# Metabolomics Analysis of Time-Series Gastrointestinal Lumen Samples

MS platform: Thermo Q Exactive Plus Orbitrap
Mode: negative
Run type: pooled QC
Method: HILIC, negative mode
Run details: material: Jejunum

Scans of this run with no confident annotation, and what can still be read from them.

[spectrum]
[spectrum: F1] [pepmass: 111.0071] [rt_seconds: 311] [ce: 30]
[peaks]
[83.0124,100] C4H3O2- (CO lost)
[55.0173,28] C3H3O- (C2O2 lost)
[83.0173,14]
[108.1183,13]
Interpretation: Ion C5H3O3-, likely [M-H]- of C5H4O3; structure open. This scan alone may not settle the call. Confidence 0.84.
Structure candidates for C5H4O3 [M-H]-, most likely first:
- 3-hydroxy-2H-pyran-2-one, O=c1occcc1O, p=14%
- 3-Hydroxy-4H-pyran-4-one, O=c1ccocc1O, p=6%
- other, p=80%

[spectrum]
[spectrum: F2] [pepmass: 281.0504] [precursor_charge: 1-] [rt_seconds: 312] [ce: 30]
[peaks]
[112.9864,100] C4HO4-
[99.0075,66] C4H3O3-
[111.0072,25] C5H3O3-
[89.0229,23] C3H5O3-
[142.9977,22] C5H3O5-
[71.0124,21] C3H3O2-
[202.0007,14]
[220.9156,14]
[83.0117,10] C4H3O2-
Interpretation: Tentative composition C9H13O10-. Confidence 0.69.
Structure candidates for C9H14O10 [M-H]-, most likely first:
- 2,3,5-trihydroxy-4-(2-hydroxypropanoyloxy)hexanedioic acid, CC(O)C(=O)OC(C(O)C(=O)O)C(O)C(O)C(=O)O, p=6%
- O=C(O)CC(O)(CC(=O)OC(O)C(O)CO)C(=O)O, p=4%
- O=C(O)C(C(=O)O)C1(O)OC(CO)C(O)C(O)C1O (in silico), p=3%
- other, p=87%

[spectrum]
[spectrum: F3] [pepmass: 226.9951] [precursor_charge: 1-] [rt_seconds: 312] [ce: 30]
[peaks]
[112.9863,100] C4HO4-
[99.0071,93] C4H3O3-
[111.0071,48] C5H3O3-
[129.0175,30] C5H5O4- (CH3ClO3 lost)
[173.0075,22] C6H5O6- (H3ClO lost)
[57.0330,19] C3H5O-
[71.0123,17] C3H3O2-
[85.0279,14] C4H5O2-
[83.0122,12] C4H3O2-
[142.9967,11] C5H3O5- (CH5ClO2 lost)
[226.9948,9] precursor
[73.0278,7] C3H5O2-
[153.0538,6]
[115.0016,3]
Interpretation: Ion C6H8ClO7-, likely [M-H]- of C6H9ClO7; structure open. Confidence 0.81.
Structure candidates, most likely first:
- O=C1OC(C(O)CO)C2(O)OC12O as [M+Cl]-, p=8%
- 5-[(1S)-1,2-dihydroxyethyl]-4-hydroperoxyoxolane-2,3-dione, O=C1OC(C(O)CO)C(OO)C1=O as [M+Cl]-, p=7%
- 5-[(1S)-1,2-dihydroxyethyl]-3,3-dihydroxyoxolane-2,4-dione, O=C1OC(C(O)CO)C(=O)C1(O)O as [M+Cl]-, p=6%
- O=C(O)C(O)C(O)C(Cl)C(O)C(=O)O as [M-H]- (in silico), p=4%
- other, p=75%

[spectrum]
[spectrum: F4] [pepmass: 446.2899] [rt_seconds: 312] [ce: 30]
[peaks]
[446.2896,100] precursor
[74.0231,47] C2H4NO2-
[112.9312,1]
[384.2864,1]
[278.1636,1]
[161.9650,1]
Interpretation: Ion C26H40NO5-, likely [M-H]- of C26H41NO5; structure open. Confidence 0.78.
Structure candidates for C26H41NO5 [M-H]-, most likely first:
- CC(CCC(=O)NCC(=O)O)C1CCC2C3C(O)CC4CC(=O)CCC4(C)C3CCC12C (in silico), p=9%
- 7-oxo-glycolithocholate, CC(CCC(=O)NCC(=O)O)C1CCC2C3C(=O)CC4CC(O)CCC4(C)C3CCC12C, p=7%
- other, p=84%

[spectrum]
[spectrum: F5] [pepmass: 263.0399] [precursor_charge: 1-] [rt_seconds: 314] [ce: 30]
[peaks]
[142.9971,100] C5H3O5-
[89.0228,90] C3H5O3-
[112.9864,44] C4HO4-
[99.0074,13] C4H3O3-
Interpretation: Ion C9H11O9-, likely [M-H]- of C9H12O9; structure open. Confidence 0.78.

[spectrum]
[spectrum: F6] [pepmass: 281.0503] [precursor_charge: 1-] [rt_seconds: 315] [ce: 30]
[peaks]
[112.9863,100] C4HO4-
[99.0070,65] C4H3O3-
[89.0227,56] C3H5O3-
[142.9973,44] C5H3O5-
[111.0074,22] C5H3O3-
[202.0047,12]
[71.0122,11] C3H3O2-
[193.7914,11]
[91.9059,11]
Interpretation: Tentative composition C9H13O10-. Confidence 0.69.
Structure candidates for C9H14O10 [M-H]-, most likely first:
- 2,3,5-trihydroxy-4-(2-hydroxypropanoyloxy)hexanedioic acid, CC(O)C(=O)OC(C(O)C(=O)O)C(O)C(O)C(=O)O, p=6%
- O=C(O)CC(O)(CC(=O)OC(O)C(O)CO)C(=O)O, p=4%
- O=C(O)C(C(=O)O)C1(O)OC(CO)C(O)C(O)C1O (in silico), p=3%
- other, p=87%

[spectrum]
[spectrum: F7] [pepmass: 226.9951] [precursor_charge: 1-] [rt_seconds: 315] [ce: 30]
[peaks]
[112.9864,100] C4HO4-
[99.0071,89] C4H3O3-
[111.0071,50] C5H3O3-
[129.0177,28] C5H5O4- (CH3ClO3 lost)
[173.0074,27] C6H5O6- (H3ClO lost)
[71.0122,19] C3H3O2-
[57.0330,17] C3H5O-
[85.0278,15] C4H5O2-
[142.9973,11] C5H3O5- (CH5ClO2 lost)
[83.0122,10] C4H3O2-
[226.9958,9] precursor
[73.0279,7] C3H5O2-
[101.0227,3]
[68.9966,3]
Interpretation: Ion C6H8ClO7-, likely [M-H]- of C6H9ClO7; structure open. Confidence 0.81.
Structure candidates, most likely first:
- O=C1OC(C(O)CO)C2(O)OC12O as [M+Cl]-, p=8%
- 5-[(1S)-1,2-dihydroxyethyl]-4-hydroperoxyoxolane-2,3-dione, O=C1OC(C(O)CO)C(OO)C1=O as [M+Cl]-, p=7%
- 5-[(1S)-1,2-dihydroxyethyl]-3,3-dihydroxyoxolane-2,4-dione, O=C1OC(C(O)CO)C(=O)C1(O)O as [M+Cl]-, p=6%
- O=C(O)C(O)C(O)C(Cl)C(O)C(=O)O as [M-H]- (in silico), p=4%
- other, p=75%

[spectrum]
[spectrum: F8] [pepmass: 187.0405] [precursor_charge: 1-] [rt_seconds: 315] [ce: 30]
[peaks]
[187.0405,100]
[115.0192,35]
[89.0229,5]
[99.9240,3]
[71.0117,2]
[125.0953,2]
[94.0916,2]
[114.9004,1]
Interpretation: By mass alone: 89.0229 C3H5O3-, 71.0117 C3H3O2-. Ranked ion formulas (unconfirmed): C11H7O3-, score 0.60. If right, neutral C11H8O3, [M-H]-.

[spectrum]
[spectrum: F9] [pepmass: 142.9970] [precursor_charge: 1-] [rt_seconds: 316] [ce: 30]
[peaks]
[142.9971,100] precursor
[124.9863,71]
[71.0124,39] C3H3O2- (C2O3 lost)
[52.9411,20]
Interpretation: Tentative composition C5H3O5-. Confidence 0.84.

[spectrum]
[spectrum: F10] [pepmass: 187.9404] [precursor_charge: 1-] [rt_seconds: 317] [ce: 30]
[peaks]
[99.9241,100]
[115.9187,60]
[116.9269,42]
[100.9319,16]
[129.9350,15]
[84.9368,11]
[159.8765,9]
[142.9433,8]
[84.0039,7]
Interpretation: Likely inorganic or metal-containing ion. Confidence 0.80.

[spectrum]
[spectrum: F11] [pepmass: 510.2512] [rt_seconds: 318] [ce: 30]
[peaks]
[510.2511,100] precursor
[96.9585,31] HO4S- hydrogen sulfate
[430.2948,28] C26H40NO4- (SO3 lost)
[74.0231,12] C2H4NO2- glycinate
[143.1682,1]
[125.1417,1]
Interpretation: Likely CC(CCC(=O)NCC(=O)O)C1CCC2C3CC=C4CC(OS(=O)(=O)O)CCC4(C)C3CCC12C (C26H41NO7S, [M-H]-). Likely class: Steroids and steroid derivatives. Confidence 0.75.
Structure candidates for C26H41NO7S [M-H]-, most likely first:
- CC(CCC(=O)NCC(=O)O)C1CCC2C3CC=C4CC(OS(=O)(=O)O)CCC4(C)C3CCC12C, p=75%
- other, p=25%

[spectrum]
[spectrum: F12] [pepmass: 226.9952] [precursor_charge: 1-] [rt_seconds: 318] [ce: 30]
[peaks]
[112.9864,100] C4HO4-
[99.0071,93] C4H3O3-
[111.0071,55] C5H3O3-
[129.0178,38] C5H5O4- (CH3ClO3 lost)
[173.0075,22] C6H5O6- (H3ClO lost)
[57.0330,19] C3H5O-
[83.0122,16] C4H3O2-
[85.0277,14] C4H5O2-
[226.9952,12] precursor
[142.9971,12] C5H3O5- (CH5ClO2 lost)
[71.0121,12] C3H3O2-
[73.0280,5] C3H5O2-
[191.0174,5] C6H7O7- (HCl lost)
[68.9964,3]
Interpretation: Ion C6H8ClO7-, likely [M-H]- of C6H9ClO7; structure open. Confidence 0.81.
Structure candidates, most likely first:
- O=C1OC(C(O)CO)C2(O)OC12O as [M+Cl]-, p=8%
- 5-[(1S)-1,2-dihydroxyethyl]-4-hydroperoxyoxolane-2,3-dione, O=C1OC(C(O)CO)C(OO)C1=O as [M+Cl]-, p=7%
- 5-[(1S)-1,2-dihydroxyethyl]-3,3-dihydroxyoxolane-2,4-dione, O=C1OC(C(O)CO)C(=O)C1(O)O as [M+Cl]-, p=6%
- O=C(O)C(O)C(O)C(Cl)C(O)C(=O)O as [M-H]- (in silico), p=4%
- other, p=75%

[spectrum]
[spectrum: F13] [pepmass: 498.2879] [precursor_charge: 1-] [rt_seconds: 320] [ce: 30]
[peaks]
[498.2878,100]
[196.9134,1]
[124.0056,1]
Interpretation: Tentative composition C26H44NO6S-. This scan alone may not settle the call.

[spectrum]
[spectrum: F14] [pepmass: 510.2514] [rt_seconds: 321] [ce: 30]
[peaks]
[510.2492,100] precursor
[96.9585,33] HO4S- hydrogen sulfate
[430.2925,29] C26H40NO4- (SO3 lost)
[392.2868,7]
[74.0233,6] C2H4NO2- glycinate
[282.2507,4]
[333.2283,3]
[498.2068,3]
[507.8370,3]
Interpretation: Likely CC(CCC(=O)NCC(=O)O)C1CCC2C3CC=C4CC(OS(=O)(=O)O)CCC4(C)C3CCC12C (C26H41NO7S, [M-H]-). Likely class: Steroids and steroid derivatives. Confidence 0.74.
Structure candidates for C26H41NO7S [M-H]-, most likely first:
- CC(CCC(=O)NCC(=O)O)C1CCC2C3CC=C4CC(OS(=O)(=O)O)CCC4(C)C3CCC12C, p=74%
- other, p=26%

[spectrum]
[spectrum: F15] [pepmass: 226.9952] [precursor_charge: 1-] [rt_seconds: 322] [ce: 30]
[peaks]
[99.0069,100] C4H3O3-
[112.9864,82] C4HO4-
[111.0070,28] C5H3O3-
[129.0177,21] C5H5O4- (CH3ClO3 lost)
[85.0279,19] C4H5O2-
[226.9942,18] precursor
[71.0120,17] C3H3O2-
[173.0078,17] C6H5O6- (H3ClO lost)
[89.0226,15] C3H5O3-
[57.0330,12] C3H5O-
[53.0538,12]
[90.8620,12]
[85.0728,11]
Interpretation: Ion C6H8ClO7-, likely [M-H]- of C6H9ClO7; structure open. Confidence 0.79.
Structure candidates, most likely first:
- O=C1OC(C(O)CO)C2(O)OC12O as [M+Cl]-, p=8%
- 5-[(1S)-1,2-dihydroxyethyl]-4-hydroperoxyoxolane-2,3-dione, O=C1OC(C(O)CO)C(OO)C1=O as [M+Cl]-, p=7%
- 5-[(1S)-1,2-dihydroxyethyl]-3,3-dihydroxyoxolane-2,4-dione, O=C1OC(C(O)CO)C(=O)C1(O)O as [M+Cl]-, p=6%
- O=C(O)C(O)C(O)C(Cl)C(O)C(=O)O as [M-H]- (in silico), p=4%
- other, p=75%

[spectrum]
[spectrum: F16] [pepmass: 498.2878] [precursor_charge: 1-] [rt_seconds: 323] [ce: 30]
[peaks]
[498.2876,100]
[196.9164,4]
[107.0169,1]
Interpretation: Tentative composition C26H44NO6S-. This scan alone may not settle the call.

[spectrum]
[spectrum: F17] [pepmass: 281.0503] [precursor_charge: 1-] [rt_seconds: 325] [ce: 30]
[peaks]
[112.9862,100] C4HO4-
[99.0072,96] C4H3O3-
[89.0228,48] C3H5O3-
[111.0077,28] C5H3O3-
[129.0177,22] C5H5O4-
[71.0123,19] C3H3O2-
[173.0087,15] C6H5O6-
[142.9968,14] C5H3O5-
[57.0301,11]
[136.8760,10]
Interpretation: Tentative composition C9H13O10-. Confidence 0.69.
Structure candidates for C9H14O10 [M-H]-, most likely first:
- 2,3,5-trihydroxy-4-(2-hydroxypropanoyloxy)hexanedioic acid, CC(O)C(=O)OC(C(O)C(=O)O)C(O)C(O)C(=O)O, p=6%
- O=C(O)CC(O)(CC(=O)OC(O)C(O)CO)C(=O)O, p=4%
- O=C(O)C(C(=O)O)C1(O)OC(CO)C(O)C(O)C1O (in silico), p=3%
- other, p=87%

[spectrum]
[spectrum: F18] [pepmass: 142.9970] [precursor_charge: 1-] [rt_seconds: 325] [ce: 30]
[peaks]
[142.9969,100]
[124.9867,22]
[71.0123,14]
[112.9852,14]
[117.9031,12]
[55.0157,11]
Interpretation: Tentative composition C5H3O5-.

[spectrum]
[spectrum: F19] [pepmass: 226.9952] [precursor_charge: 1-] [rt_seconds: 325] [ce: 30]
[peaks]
[112.9864,100] C4HO4-
[99.0071,87] C4H3O3-
[111.0071,49] C5H3O3-
[129.0176,29] C5H5O4- (CH3ClO3 lost)
[173.0076,22] C6H5O6- (H3ClO lost)
[85.0276,17] C4H5O2-
[57.0330,17] C3H5O-
[71.0122,17] C3H3O2-
[142.9973,12] C5H3O5- (CH5ClO2 lost)
[226.9955,12] precursor
[83.0125,10] C4H3O2-
[73.0279,4] C3H5O2-
[68.9966,4] C3HO2-
[101.0229,3]
Interpretation: Ion C6H8ClO7-, likely [M-H]- of C6H9ClO7; structure open. Confidence 0.81.
Structure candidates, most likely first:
- O=C1OC(C(O)CO)C2(O)OC12O as [M+Cl]-, p=8%
- 5-[(1S)-1,2-dihydroxyethyl]-4-hydroperoxyoxolane-2,3-dione, O=C1OC(C(O)CO)C(OO)C1=O as [M+Cl]-, p=7%
- 5-[(1S)-1,2-dihydroxyethyl]-3,3-dihydroxyoxolane-2,4-dione, O=C1OC(C(O)CO)C(=O)C1(O)O as [M+Cl]-, p=6%
- O=C(O)C(O)C(O)C(Cl)C(O)C(=O)O as [M-H]- (in silico), p=4%
- other, p=75%

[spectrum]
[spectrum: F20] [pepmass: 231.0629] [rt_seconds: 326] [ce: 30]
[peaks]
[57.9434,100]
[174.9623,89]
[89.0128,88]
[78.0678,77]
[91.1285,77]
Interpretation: Composition C7H16ClO6-; not identified further. Another ion of the same compound would help confirm this. Some main peaks are unassigned, so the spectrum may be mixed.

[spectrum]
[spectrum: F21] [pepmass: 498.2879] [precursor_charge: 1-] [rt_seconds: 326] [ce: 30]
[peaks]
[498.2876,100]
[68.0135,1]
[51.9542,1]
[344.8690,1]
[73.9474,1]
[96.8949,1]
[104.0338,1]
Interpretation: Tentative composition C26H44NO6S-. This scan alone may not settle the call.

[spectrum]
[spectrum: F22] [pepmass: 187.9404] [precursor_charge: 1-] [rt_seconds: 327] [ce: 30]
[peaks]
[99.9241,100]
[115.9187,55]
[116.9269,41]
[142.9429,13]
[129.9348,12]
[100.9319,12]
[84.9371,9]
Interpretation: Likely inorganic or metal-containing ion. Confidence 0.80.

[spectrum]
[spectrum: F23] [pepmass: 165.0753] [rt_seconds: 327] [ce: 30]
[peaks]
[71.0123,100] C3H3O2- (C3H10O3 lost)
[59.0122,93] C2H3O2-
[121.0277,78]
[165.0755,70] precursor
[89.0227,54] C3H5O3- (C3H8O2 lost)
[101.0230,53] C4H5O3- (C2H8O2 lost)
[73.0278,33] C3H5O2- (C3H8O3 lost)
[85.0277,32] C4H5O2- (C2H8O3 lost)
[87.0431,8] C4H7O2- (C2H6O3 lost)
[147.0646,8] C6H11O4- (H2O lost)
[115.0385,7] C5H7O3- (CH6O2 lost)
[111.0437,6] C6H7O2- (3 H2O lost)
[103.0382,6] C4H7O3- from *C(O)C(O)C(C)O
Interpretation: Likely Fucitol, CC(O)C(O)C(O)C(O)CO (C6H14O5, [M-H]-). Likely class: Organooxygen compounds. Confidence 0.72.
Structure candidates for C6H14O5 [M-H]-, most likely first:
- Fucitol, CC(O)C(O)C(O)C(O)CO, p=72%
- other, p=28%

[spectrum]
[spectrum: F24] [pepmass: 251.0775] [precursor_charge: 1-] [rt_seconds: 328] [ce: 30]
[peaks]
[135.0295,100] C5H3N4O-
[251.0772,98] precursor
[201.1327,7]
[161.0450,6] C7H5N4O- (C3H6O3 lost)
Interpretation: [M-H]- of C10H12N4O4; a weak lead is Deoxyinosine, O=c1[nH]cnc2c1ncn2C1CC(O)C(CO)O1 or something close to it. Confidence 0.61.
Structure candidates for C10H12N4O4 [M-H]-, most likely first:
- Deoxyinosine, O=c1[nH]cnc2c1ncn2C1CC(O)C(CO)O1, p=48%
- O=c1[nH]cnc2c1cnn2C1CC(O)C(CO)O1, p=5%
- O=c1[nH]cnc2c1ncn2C1OC(CO)CC1O, p=5%
- O=c1[nH]cnc2c1ncn2C1COC(CO)C1O, p=4%
- O=c1[nH]cnc2ncn(C3CC(O)C(CO)O3)c12, p=4%
- other, p=34%

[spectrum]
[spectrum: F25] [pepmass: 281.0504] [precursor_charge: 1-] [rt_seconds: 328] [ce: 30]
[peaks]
[112.9868,100] C4HO4-
[89.0228,79] C3H5O3-
[99.0074,71] C4H3O3-
[111.0076,29] C5H3O3-
[142.9975,28] C5H3O5-
[173.0074,21] C6H5O6-
[71.0120,20] C3H3O2-
[272.3156,16]
[201.7825,16]
[121.9842,15]
[272.7158,15]
Interpretation: Tentative composition C9H13O10-. Confidence 0.69.
Structure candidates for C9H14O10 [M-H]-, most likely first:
- 2,3,5-trihydroxy-4-(2-hydroxypropanoyloxy)hexanedioic acid, CC(O)C(=O)OC(C(O)C(=O)O)C(O)C(O)C(=O)O, p=6%
- O=C(O)CC(O)(CC(=O)OC(O)C(O)CO)C(=O)O, p=4%
- O=C(O)C(C(=O)O)C1(O)OC(CO)C(O)C(O)C1O (in silico), p=3%
- other, p=87%

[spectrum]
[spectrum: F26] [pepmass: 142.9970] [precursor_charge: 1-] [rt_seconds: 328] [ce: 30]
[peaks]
[142.9971,100] precursor
[124.9866,35]
[71.0119,26] C3H3O2- (C2O3 lost)
[80.0898,19]
Interpretation: Tentative composition C5H3O5-. Confidence 0.84.

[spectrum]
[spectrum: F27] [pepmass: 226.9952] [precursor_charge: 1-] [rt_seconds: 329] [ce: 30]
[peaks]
[112.9863,100] C4HO4-
[99.0071,89] C4H3O3-
[111.0070,50] C5H3O3-
[129.0177,28] C5H5O4- (CH3ClO3 lost)
[173.0074,28] C6H5O6- (H3ClO lost)
[85.0279,18] C4H5O2-
[71.0124,18] C3H3O2-
[57.0330,18] C3H5O-
[226.9967,13]
[83.0122,12] C4H3O2-
[142.9969,5] C5H3O5- (CH5ClO2 lost)
[68.9968,4] C3HO2-
[101.0220,4]
[115.0021,4]
Interpretation: Ion C6H8ClO7-, likely [M-H]- of C6H9ClO7; structure open. Confidence 0.81.
Structure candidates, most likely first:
- O=C1OC(C(O)CO)C2(O)OC12O as [M+Cl]-, p=8%
- 5-[(1S)-1,2-dihydroxyethyl]-4-hydroperoxyoxolane-2,3-dione, O=C1OC(C(O)CO)C(OO)C1=O as [M+Cl]-, p=7%
- 5-[(1S)-1,2-dihydroxyethyl]-3,3-dihydroxyoxolane-2,4-dione, O=C1OC(C(O)CO)C(=O)C1(O)O as [M+Cl]-, p=6%
- O=C(O)C(O)C(O)C(Cl)C(O)C(=O)O as [M-H]- (in silico), p=4%
- other, p=75%

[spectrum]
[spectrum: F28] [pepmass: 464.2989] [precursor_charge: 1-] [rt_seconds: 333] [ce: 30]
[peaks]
[464.3000,100] precursor
[74.0231,38] C2H4NO2-
[420.3102,2] C25H42NO4- (CO2 lost)
[210.1485,1]
[428.1013,1]
[53.9832,1]
[55.0464,1]
Interpretation: Likely glycocholic acid, CC(CCC(=O)NCC(=O)O)C1CCC2C3C(O)CC4CC(O)CCC4(C)C3CC(O)C12C or a close isomer (C26H43NO6, [M-H]-). Likely class: Steroids and steroid derivatives. Confidence 0.72.
Structure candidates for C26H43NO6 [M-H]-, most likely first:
- CC(CCC(=O)NCC(=O)O)C1CCC2C3C(O)CC4CC(O)CCC4(C)C3CC(C)C12O, p=17%
- CC(CCC(=O)NCC(=O)O)C1CCC2C3CC(O)C4C(O)CCCC4(C)C3CC(O)C12C, p=15%
- CC(CCC(=O)NCC(=O)O)C1CCC2C3CC(O)C4CC(O)CCC4(C)C3CC(O)C12C, p=7%
- glycocholic acid, CC(CCC(=O)NCC(=O)O)C1CCC2C3C(O)CC4CC(O)CCC4(C)C3CC(O)C12C, p=5%
- glycohyocholic acid, CC(CCC(=O)NCC(=O)O)C1CCC2C3C(O)C(O)C4CC(O)CCC4(C)C3CCC12C, p=3%
- other, p=53%

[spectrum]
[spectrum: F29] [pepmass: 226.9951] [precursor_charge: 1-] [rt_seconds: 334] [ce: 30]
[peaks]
[112.9864,100] C4HO4-
[99.0071,98] C4H3O3-
[111.0072,44] C5H3O3-
[129.0177,28] C5H5O4- (CH3ClO3 lost)
[173.0078,24] C6H5O6- (H3ClO lost)
[71.0122,11] C3H3O2-
[57.0330,9] C3H5O-
[129.0901,6]
[58.9467,6]
[83.0125,6] C4H3O2-
[142.9972,6] C5H3O5- (CH5ClO2 lost)
[53.0277,5]
Interpretation: Ion C6H8ClO7-, likely [M-H]- of C6H9ClO7; structure open. Confidence 0.80.
Structure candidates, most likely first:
- O=C1OC(C(O)CO)C2(O)OC12O as [M+Cl]-, p=8%
- 5-[(1S)-1,2-dihydroxyethyl]-4-hydroperoxyoxolane-2,3-dione, O=C1OC(C(O)CO)C(OO)C1=O as [M+Cl]-, p=7%
- 5-[(1S)-1,2-dihydroxyethyl]-3,3-dihydroxyoxolane-2,4-dione, O=C1OC(C(O)CO)C(=O)C1(O)O as [M+Cl]-, p=6%
- O=C(O)C(O)C(O)C(Cl)C(O)C(=O)O as [M-H]- (in silico), p=4%
- other, p=75%
